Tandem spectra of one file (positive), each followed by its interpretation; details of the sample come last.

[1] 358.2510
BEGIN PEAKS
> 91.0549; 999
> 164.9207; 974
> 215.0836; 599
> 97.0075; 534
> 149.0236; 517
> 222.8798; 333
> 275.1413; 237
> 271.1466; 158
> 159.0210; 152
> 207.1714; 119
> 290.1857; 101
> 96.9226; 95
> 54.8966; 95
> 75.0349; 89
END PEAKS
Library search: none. No formula scored well. By mass alone: 149.0236 C8H5O3+, 91.0549 C7H7+. Possible markers: 149.0236 (phthalate), 91.0549 (benzyl or tropylium). The spectrum may be mixed. Retention time: 4.6 min. Energy setting: 27.5.

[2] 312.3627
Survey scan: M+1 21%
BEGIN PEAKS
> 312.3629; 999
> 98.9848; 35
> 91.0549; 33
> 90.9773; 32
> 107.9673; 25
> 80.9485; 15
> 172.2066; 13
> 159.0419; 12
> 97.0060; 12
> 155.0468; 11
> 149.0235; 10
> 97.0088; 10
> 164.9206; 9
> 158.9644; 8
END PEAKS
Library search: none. No formula scored well. By mass alone: 172.2066 C11H26N+, 91.0549 C7H7+. Possible markers: 91.0549 (benzyl or tropylium). Retention time: 4.7 min. Energy setting: 27.5.

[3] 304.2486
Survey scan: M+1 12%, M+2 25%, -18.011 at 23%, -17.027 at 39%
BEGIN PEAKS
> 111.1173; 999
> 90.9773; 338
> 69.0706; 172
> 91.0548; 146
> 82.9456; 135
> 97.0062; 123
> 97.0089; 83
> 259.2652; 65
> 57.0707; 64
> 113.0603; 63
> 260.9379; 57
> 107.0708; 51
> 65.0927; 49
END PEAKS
Tentatively 2,2,4-Trimethyl-1,3-pentadienol diisobutyrate, CC(C)C(=O)OCC(C)(C)C(OC(=O)C(C)C)C(C)C (C16H30O4, [M+NH4]+). Likely class: Carboxylic acids and derivatives. Retention time: 4.6 min. Energy setting: 27.5.
Structure candidates for C16H30O4 [M+NH4]+, most likely first: 0.60 2,2,4-Trimethyl-1,3-pentadienol diisobutyrate, CC(C)C(=O)OCC(C)(C)C(OC(=O)C(C)C)C(C)C; 0.40 none of these
Assigned peaks: 113.0603 C6H9O2+; 111.1173 C8H15+; 107.0708 C4H11O3+; 91.0548 C7H7+; 69.0706 C5H9+; 57.0707 C4H9+

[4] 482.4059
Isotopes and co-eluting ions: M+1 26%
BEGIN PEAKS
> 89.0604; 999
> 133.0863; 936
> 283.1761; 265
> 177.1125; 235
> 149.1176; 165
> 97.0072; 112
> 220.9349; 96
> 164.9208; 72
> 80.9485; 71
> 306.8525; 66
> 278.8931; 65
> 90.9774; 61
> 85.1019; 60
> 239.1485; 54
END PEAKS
C25H56NO7+; most likely C25H52O7 as [M+NH4]+. No structure assigned. Retention time: 4.6 min. Energy setting: 27.5.
Structure candidates for C25H52O7 [M+NH4]+, most likely first: 0.27 CCCCCCCCCCCCCOCCOCCOCCOCCOCCOCCO; 0.08 CCCCCCCCCCCC(C)OCCOCCOCCOCCOCCOCCO (in silico); 0.65 none of these
Assigned peaks: 283.1761 C12H27O7+; 149.1176 C7H17O3+; 85.1019 C6H13+

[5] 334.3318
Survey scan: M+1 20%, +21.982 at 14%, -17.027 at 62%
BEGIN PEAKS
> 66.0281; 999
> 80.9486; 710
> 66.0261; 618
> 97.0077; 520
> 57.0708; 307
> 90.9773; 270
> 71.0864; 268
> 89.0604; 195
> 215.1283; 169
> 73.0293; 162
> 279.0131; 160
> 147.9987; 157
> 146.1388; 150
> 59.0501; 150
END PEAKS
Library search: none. No formula scored well. By mass alone: 89.0604 C4H9O2+. Possible markers: 89.0604 (polyethylene glycol unit). Retention time: 4.7 min. Energy setting: 27.5.

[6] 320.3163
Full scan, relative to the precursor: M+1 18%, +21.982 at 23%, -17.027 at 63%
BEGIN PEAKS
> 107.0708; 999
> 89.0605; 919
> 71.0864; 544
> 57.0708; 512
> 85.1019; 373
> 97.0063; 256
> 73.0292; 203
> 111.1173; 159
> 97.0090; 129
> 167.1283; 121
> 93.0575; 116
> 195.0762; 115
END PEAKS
[M+NH4]+ of C18H38O3; a weak lead is 2-(2-tetradecoxyethoxy)ethanol, CCCCCCCCCCCCCCOCCOCCO or something close to it. Retention time: 4.7 min. Energy setting: 27.5.
Structure candidates for C18H38O3 [M+NH4]+, most likely first: 0.55 2-(2-tetradecoxyethoxy)ethanol, CCCCCCCCCCCCCCOCCOCCO; 0.45 none of these
Assigned peaks: 111.1173 C8H15+; 107.0708 C4H11O3+; 85.1019 C6H13+; 73.0292 C3H5O2+; 71.0864 C5H11+; 57.0708 C4H9+

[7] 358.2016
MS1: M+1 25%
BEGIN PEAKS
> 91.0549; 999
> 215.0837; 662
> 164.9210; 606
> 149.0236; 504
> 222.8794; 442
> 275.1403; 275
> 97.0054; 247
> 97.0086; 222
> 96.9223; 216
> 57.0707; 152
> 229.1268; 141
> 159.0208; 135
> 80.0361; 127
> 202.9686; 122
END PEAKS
Ion formula probably C21H28NO4+. The call may need more than this one scan. Much of the strong signal is not assigned to this ion. Retention time: 4.7 min. Energy setting: 27.5.

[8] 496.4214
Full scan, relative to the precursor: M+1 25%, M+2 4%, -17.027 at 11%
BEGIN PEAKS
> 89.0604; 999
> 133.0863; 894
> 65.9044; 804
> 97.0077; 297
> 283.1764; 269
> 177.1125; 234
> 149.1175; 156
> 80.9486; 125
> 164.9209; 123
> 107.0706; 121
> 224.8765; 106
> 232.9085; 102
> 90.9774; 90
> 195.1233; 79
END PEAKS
C26H58NO7+; most likely C26H54O7 as [M+NH4]+. No structure assigned. Retention time: 4.7 min. Energy setting: 27.5.
Structure candidates for C26H54O7 [M+NH4]+, most likely first: 0.30 3,6,9,12,15,18-Hexaoxadotriacontan-1-ol, CCCCCCCCCCCCCCOCCOCCOCCOCCOCCOCCO; 0.05 CCCCCCCCCCCCC(C)OCCOCCOCCOCCOCCOCCO (in silico); 0.65 none of these
Assigned peaks: 283.1764 C12H27O7+; 195.1233 C8H19O5+; 149.1175 C7H17O3+; 107.0706 C4H11O3+

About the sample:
Sample origin: Homo sapiens
MS platform: Thermo Q Exactive Orbitrap
Run details: extract: hexane phase; time: day 6; strain: TERT-hWA; method: hexane phase; reversed phase C18; positive mode; material: Adipocyte spheroids; treatment: adipogenic differentiation cocktail
Title: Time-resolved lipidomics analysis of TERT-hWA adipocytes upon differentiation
